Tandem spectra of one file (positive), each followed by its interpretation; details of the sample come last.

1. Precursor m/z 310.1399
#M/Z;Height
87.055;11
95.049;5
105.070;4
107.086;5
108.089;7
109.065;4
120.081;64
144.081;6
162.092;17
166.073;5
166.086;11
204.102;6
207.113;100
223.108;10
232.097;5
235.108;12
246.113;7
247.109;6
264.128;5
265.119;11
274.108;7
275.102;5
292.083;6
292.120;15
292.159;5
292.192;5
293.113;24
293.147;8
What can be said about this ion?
[M+H]+ of C14H19N3O5; a weak lead is Ser-Phe-Gly, NC(CO)C(=O)NC(Cc1ccccc1)C(=O)NCC(=O)O or something close to it. Elutes at 2.4 min.
Candidates for C14H19N3O5 [M+H]+, with the chance of each: Ser-Phe-Gly, NC(CO)C(=O)NC(Cc1ccccc1)C(=O)NCC(=O)O 0.70 | none of these 0.30
Peak formulas, by exact mass: m/z 87.055 C3H7N2O+ | m/z 95.049 C6H7O+ | m/z 105.070 C8H9+ | m/z 107.086 C8H11+ | m/z 109.065 C7H9O+ | m/z 120.081 C8H10N+ | m/z 144.081 C10H10N+ | m/z 162.092 C10H12NO+ | m/z 166.086 C9H12NO2+ | m/z 204.102 C12H14NO2+ | m/z 207.113 C11H15N2O2+ | m/z 223.108 C11H15N2O3+ | m/z 232.097 C13H14NO3+ | m/z 235.108 C12H15N2O3+ | m/z 247.109 C13H15N2O3+ | m/z 265.119 C13H17N2O4+ | m/z 275.102 C14H15N2O4+ | m/z 293.113 C14H17N2O5+

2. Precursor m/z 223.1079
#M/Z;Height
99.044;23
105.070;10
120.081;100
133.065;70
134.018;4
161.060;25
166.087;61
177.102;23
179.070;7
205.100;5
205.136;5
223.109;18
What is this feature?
[M+H]+ of C11H14N2O3; a weak lead is Glycyl-phenylalanine, NCC(=O)NC(Cc1ccccc1)C(=O)O or something close to it. Class: Carboxylic acids and derivatives. Elutes at 2.5 min.
Candidates for C11H14N2O3 [M+H]+, with the chance of each: Glycyl-phenylalanine, NCC(=O)NC(Cc1ccccc1)C(=O)O 0.39 | none of these 0.61
Peak formulas, by exact mass: m/z 99.044 C5H7O2+ | m/z 105.070 C8H9+ | m/z 120.081 C8H10N+ | m/z 133.065 C9H9O+ | m/z 161.060 C10H9O2+ | m/z 166.087 C9H12NO2+ | m/z 177.102 C10H13N2O+ | m/z 179.070 C10H11O3+ | m/z 223.109 precursor

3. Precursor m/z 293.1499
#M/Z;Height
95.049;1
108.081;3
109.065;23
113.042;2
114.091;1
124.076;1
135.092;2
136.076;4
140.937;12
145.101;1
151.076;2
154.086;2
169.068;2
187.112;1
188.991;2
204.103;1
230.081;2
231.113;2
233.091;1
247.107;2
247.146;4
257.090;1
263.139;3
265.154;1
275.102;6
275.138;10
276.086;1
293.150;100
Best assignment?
Ion formula probably C15H21N2O4+. Elutes at 2.5 min.
Peak formulas, by exact mass: m/z 95.049 C6H7O+ | m/z 108.081 C7H10N+ | m/z 109.065 C7H9O+ | m/z 114.091 C6H12NO+ | m/z 124.076 C7H10NO+ | m/z 135.092 C8H11N2+ | m/z 136.076 C8H10NO+ | m/z 145.101 C11H13+ | m/z 151.076 C9H11O2+ | m/z 154.086 C8H12NO2+ | m/z 187.112 C13H15O+ | m/z 204.103 C12H14NO2+ | m/z 230.081 C13H12NO3+ | m/z 231.113 C13H15N2O2+ | m/z 247.107 C13H15N2O3+ | m/z 263.139 C14H19N2O3+ | m/z 265.154 C14H21N2O3+ | m/z 293.150 precursor

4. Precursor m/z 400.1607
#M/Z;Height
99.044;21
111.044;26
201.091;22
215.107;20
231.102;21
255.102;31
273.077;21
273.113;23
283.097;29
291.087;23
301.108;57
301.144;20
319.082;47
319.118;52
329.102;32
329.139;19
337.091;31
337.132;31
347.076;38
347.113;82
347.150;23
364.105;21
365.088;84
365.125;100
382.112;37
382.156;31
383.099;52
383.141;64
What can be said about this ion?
Ion C18H26NO9+, likely [M+NH4]+ of C18H22O9; structure open. Elutes at 2.4 min.
Peak formulas, by exact mass: m/z 99.044 C5H7O2+ | m/z 111.044 C6H7O2+ | m/z 201.091 C13H13O2+ | m/z 215.107 C14H15O2+ | m/z 231.102 C14H15O3+ | m/z 255.102 C16H15O3+ | m/z 273.077 C15H13O5+ | m/z 273.113 C16H17O4+ | m/z 283.097 C17H15O4+ | m/z 291.087 C15H15O6+ | m/z 301.108 C17H17O5+ | m/z 319.082 C16H15O7+ | m/z 319.118 C17H19O6+ | m/z 329.102 C18H17O6+ | m/z 337.091 C16H17O8+ | m/z 347.113 C18H19O7+

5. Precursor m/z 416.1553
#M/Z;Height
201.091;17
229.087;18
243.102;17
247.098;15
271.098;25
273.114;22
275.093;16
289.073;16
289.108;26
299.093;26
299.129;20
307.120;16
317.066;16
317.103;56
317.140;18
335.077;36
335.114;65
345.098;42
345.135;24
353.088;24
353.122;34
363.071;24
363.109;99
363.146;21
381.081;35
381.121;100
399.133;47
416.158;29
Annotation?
Ion C18H26NO10+, likely [M+NH4]+ of C18H22O10; structure open. Elutes at 2.5 min.

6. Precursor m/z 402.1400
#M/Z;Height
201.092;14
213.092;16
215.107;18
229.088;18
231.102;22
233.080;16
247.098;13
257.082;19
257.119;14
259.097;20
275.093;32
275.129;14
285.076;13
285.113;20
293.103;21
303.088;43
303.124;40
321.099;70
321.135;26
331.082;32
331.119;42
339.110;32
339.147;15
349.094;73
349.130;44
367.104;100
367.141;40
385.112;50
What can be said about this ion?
Ion C17H24NO10+, likely [M+NH4]+ of C17H20O10; structure open. Elutes at 2.5 min.

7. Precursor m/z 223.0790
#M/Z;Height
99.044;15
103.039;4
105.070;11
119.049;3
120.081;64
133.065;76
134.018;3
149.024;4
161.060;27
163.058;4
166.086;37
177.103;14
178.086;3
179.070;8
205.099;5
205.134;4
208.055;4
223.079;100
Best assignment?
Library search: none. No confident formula. Low-mass fragments fit 105.070 C8H9+, 99.044 C5H7O2+. Elutes at 2.5 min.

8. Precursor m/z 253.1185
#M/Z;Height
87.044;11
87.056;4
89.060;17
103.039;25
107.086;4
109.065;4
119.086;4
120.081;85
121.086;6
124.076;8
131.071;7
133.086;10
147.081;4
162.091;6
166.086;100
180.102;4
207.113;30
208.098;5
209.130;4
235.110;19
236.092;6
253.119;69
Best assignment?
[M+H]+ of C12H16N2O4; probably Ser-phe, NC(CO)C(=O)NC(Cc1ccccc1)C(=O)O or a near isomer. Elutes at 2.4 min.
Candidates for C12H16N2O4 [M+H]+, with the chance of each: Ser-phe, NC(CO)C(=O)NC(Cc1ccccc1)C(=O)O 0.86 | none of these 0.14
Peak formulas, by exact mass: m/z 87.044 C4H7O2+ | m/z 87.056 C3H7N2O+ | m/z 89.060 C4H9O2+ | m/z 103.039 C4H7O3+ | m/z 107.086 C8H11+ | m/z 109.065 C7H9O+ | m/z 119.086 C9H11+ | m/z 120.081 C8H10N+ | m/z 124.076 C7H10NO+ | m/z 131.071 C6H11O3+ | m/z 133.086 C6H13O3+ | m/z 147.081 C10H11O+ | m/z 162.091 C10H12NO+ | m/z 166.086 C9H12NO2+ | m/z 180.102 C10H14NO2+ | m/z 207.113 C11H15N2O2+ | m/z 208.098 C11H14NO3+ | m/z 209.130 C11H17N2O2+ | m/z 236.092 C12H14NO4+ | m/z 253.119 precursor

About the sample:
Source given for the study: environmental samples
MS platform: Q Exactive
Study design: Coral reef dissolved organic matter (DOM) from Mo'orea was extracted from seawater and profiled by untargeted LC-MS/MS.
Material: seawater DOM (PPL extract)
Method: Q Exactive LC-MS/MS, PPL extract
Setting: coral reef, Mo'orea
Project: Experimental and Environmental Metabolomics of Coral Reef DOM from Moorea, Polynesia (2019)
